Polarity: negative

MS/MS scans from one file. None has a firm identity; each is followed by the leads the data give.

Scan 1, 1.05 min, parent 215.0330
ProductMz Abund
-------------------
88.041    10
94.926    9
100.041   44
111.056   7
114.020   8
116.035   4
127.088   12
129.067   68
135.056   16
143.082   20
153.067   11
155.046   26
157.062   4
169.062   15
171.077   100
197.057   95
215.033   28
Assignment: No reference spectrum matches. No formula scored well.

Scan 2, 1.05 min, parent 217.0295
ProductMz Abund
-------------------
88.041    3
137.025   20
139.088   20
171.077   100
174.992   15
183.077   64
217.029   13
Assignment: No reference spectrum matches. No formula scored well.

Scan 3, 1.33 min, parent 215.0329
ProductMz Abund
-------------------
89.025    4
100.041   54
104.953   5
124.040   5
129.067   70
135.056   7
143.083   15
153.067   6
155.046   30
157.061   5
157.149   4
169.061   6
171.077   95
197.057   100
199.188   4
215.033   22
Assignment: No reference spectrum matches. No formula scored well.

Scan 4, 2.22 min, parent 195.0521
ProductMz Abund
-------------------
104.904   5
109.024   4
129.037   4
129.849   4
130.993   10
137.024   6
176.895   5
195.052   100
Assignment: Tentative composition C7H7N4O3-. A better scan would help confirm this.

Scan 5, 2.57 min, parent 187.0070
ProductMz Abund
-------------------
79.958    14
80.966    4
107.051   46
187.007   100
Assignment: Likely p-Cresol sulfate, Cc1ccc(OS(=O)(=O)O)cc1 (C7H8O4S, [M-H]-).
Ranked candidates for C7H8O4S [M-H]-: p-Cresol sulfate, Cc1ccc(OS(=O)(=O)O)cc1 74%; o-cresol sulfate, Cc1ccccc1OS(=O)(=O)O 5%; other 21%
Peaks: 80.966 HO3S-; 107.051 C7H7O- (SO3 lost); 187.007 precursor

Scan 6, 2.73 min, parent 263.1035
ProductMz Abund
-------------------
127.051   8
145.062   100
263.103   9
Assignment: Likely Phenylacetylglutamine, NC(=O)CCC(NC(=O)Cc1ccccc1)C(=O)O (C13H16N2O4, [M-H]-).
Ranked candidates for C13H16N2O4 [M-H]-: Phenylacetylglutamine, NC(=O)CCC(NC(=O)Cc1ccccc1)C(=O)O 82%; other 18%
Peaks: 127.051 C5H7N2O2-; 145.062 C5H9N2O3-; 263.103 precursor

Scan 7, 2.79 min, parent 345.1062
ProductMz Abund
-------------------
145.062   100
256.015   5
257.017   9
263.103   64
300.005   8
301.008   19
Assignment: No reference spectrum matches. Candidate ion formulas, none certain: C15H16F3N2O4-, score 0.29.

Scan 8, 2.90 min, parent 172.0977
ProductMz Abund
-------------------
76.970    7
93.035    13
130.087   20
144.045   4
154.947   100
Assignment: C8H14NO3-; most likely C8H15NO3 as [M-H]-. No structure assigned. Some main peaks are unassigned, so the spectrum may be mixed.
